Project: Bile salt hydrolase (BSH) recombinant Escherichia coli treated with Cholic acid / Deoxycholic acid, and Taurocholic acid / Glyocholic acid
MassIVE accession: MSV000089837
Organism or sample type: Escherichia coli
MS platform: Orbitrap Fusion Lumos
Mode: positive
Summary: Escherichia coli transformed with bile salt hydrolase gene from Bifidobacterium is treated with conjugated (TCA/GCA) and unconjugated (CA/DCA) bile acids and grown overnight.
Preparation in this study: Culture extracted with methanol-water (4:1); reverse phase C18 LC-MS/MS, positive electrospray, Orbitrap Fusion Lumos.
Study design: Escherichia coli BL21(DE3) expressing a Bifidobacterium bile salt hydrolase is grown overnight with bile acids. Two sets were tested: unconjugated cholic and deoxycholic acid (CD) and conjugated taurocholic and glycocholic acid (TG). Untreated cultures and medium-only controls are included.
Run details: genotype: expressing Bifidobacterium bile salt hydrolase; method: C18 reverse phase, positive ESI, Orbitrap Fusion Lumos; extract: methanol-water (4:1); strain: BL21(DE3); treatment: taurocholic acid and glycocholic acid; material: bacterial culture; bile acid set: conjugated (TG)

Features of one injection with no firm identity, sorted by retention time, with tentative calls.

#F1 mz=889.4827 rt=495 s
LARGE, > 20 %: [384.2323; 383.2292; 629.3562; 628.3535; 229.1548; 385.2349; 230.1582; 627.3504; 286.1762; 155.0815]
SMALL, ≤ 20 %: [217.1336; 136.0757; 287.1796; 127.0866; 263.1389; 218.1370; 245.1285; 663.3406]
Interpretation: Tentatively CCC(C)C(NC(=O)C1CCCN1C(=O)CNC(=O)C1CCCN1C(=O)C(Cc1ccccc1)NC(=O)C1CCCN1C(=O)C(Cc1ccc(O)cc1)NC(=O)C(N)C(C)C)C(=O)O or a related isomer (C46H64N8O10, [M+H]+). Likely class: Carboxylic acids and derivatives. (p = 0.51).
Assigned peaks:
  m/z 127.0866 C6H11N2O+
  m/z 136.0757 C8H10NO+
  m/z 155.0815 C7H11N2O2+
  m/z 217.1336 C13H17N2O+
  m/z 229.1548 C11H21N2O3+
  m/z 245.1285 C14H17N2O2+
  m/z 263.1389 C14H19N2O3+
  m/z 286.1762 C13H24N3O4+
  m/z 287.1796 C22H23+
  m/z 384.2323 C27H30NO+
  m/z 627.3504 C32H47N6O7+
  m/z 629.3562 C34H45N8O4+

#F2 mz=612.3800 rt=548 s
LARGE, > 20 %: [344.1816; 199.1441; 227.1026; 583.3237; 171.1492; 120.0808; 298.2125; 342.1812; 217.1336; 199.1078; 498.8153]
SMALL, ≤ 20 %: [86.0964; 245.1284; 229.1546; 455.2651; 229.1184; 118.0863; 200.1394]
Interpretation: Low-mass fragments fit 171.1492 C9H19N2O+, 120.0808 C8H10N+, 118.0863 C5H12NO2+, 86.0964 C5H12N+. Often a marker: 120.0808 (phenylalanine immonium), 86.0964 (leucine or isoleucine immonium); isomers are possible.

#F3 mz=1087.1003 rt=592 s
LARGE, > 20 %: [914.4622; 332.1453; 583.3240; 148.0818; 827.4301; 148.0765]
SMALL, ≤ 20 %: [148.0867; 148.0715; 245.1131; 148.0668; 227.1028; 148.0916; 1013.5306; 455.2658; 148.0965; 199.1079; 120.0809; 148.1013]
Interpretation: Low-mass fragments fit 120.0809 C8H10N+.
